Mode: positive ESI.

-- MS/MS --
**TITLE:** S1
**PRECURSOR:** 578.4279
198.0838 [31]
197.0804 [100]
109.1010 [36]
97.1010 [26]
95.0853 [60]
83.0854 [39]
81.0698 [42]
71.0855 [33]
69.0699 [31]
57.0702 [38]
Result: Ion formula probably C38H57O4+. The selected precursor is its M+1 isotope peak. The spectrum may be mixed. RT = 23.2 min CE 27.5.

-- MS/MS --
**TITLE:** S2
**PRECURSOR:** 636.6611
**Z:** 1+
618.6533 [17] C42H84NO+
368.3879 [13] C24H50NO+
339.2882 [23]
337.2725 [15]
282.2785 [16] C18H36NO+
268.2989 [46] C18H38N+
264.2678 [100] C18H34N+
252.2679 [9] C17H34N+
97.1009 [8] C7H13+
95.0854 [8] C7H11+
Result: Ion formula probably C42H86NO2+. This spectrum alone may not be enough to confirm it. RT = 23.2 min CE 27.5.
Ranked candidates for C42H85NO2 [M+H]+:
- 30% N-[(2S,3R)-3-hydroxyoctadecan-2-yl]tetracosanamide, CCCCCCCCCCCCCCCCCCCCCCCC(=O)NC(C)C(O)CCCCCCCCCCCCCCC
- 4% N-(1-hydroxyoctadecan-2-yl)tetracosanamide, CCCCCCCCCCCCCCCCCCCCCCCC(=O)NC(CO)CCCCCCCCCCCCCCCC
- 66% something else

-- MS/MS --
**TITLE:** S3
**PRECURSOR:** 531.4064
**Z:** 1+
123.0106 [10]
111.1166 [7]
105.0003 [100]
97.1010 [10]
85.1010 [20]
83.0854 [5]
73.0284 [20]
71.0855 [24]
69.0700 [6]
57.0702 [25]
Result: By mass alone: 111.1166 C8H15+, 97.1010 C7H13+, 85.1010 C6H13+, 73.0284 C3H5O2+, 71.0855 C5H11+, 69.0700 C5H9+, 57.0702 C4H9+. No confident formula. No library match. RT = 23.2 min CE 27.5.

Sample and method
MS platform: Thermo Q Exactive Orbitrap
Run type: pooled QC
Method: positive mode
Sample: sample source: Heart; chromatography: Reversed phase; Imtakt Cadenza CD-C18 (150 x 2.1mm, 3um); genotype: CHCHD10 S55L Het
Study: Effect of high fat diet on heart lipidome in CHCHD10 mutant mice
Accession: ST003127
